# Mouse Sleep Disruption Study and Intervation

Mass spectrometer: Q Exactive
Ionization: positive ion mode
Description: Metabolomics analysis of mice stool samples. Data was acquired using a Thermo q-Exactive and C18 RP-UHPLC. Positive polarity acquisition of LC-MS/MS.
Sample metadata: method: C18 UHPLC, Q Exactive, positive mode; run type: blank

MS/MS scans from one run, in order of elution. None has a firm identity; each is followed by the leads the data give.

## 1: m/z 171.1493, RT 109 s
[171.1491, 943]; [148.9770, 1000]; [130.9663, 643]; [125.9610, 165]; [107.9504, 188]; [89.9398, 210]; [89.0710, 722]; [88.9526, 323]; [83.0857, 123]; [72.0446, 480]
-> Best ion formula, uncertain: C9H19N2O+. Some main peaks are unassigned, so the spectrum may be mixed.

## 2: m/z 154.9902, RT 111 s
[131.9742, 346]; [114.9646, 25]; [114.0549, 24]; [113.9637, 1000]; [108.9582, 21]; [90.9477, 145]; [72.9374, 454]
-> Reads as inorganic or metal-containing ion. Confidence 0.80.

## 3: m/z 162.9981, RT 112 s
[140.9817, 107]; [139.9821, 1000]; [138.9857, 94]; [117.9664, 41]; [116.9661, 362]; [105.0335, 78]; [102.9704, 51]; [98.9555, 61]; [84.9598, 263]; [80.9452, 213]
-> Reads as inorganic or metal-containing ion. Confidence 0.80.

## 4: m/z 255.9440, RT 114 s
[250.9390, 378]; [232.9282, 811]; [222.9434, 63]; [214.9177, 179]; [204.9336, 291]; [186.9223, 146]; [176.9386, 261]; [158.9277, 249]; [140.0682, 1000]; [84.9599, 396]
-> Reads as inorganic or metal-containing ion. Confidence 0.80.

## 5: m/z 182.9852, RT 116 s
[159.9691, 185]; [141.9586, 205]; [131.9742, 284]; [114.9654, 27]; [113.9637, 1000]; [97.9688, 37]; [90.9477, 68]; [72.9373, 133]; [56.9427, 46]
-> Reads as inorganic or metal-containing ion. Confidence 0.80.

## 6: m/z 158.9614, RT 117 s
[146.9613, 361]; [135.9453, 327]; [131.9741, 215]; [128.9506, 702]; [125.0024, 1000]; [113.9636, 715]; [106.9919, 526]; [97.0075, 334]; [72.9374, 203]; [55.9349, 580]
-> Reads as inorganic or metal-containing ion. Confidence 0.80.

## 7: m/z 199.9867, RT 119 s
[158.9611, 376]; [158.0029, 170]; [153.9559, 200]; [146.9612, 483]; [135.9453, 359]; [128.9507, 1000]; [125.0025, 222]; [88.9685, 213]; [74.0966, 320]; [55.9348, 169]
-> Reads as inorganic or metal-containing ion. Confidence 0.80.

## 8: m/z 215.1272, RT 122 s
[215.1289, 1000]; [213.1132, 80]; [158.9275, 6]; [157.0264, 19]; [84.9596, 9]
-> Best ion formula, uncertain: C12H15N4+. A better scan would help confirm this.
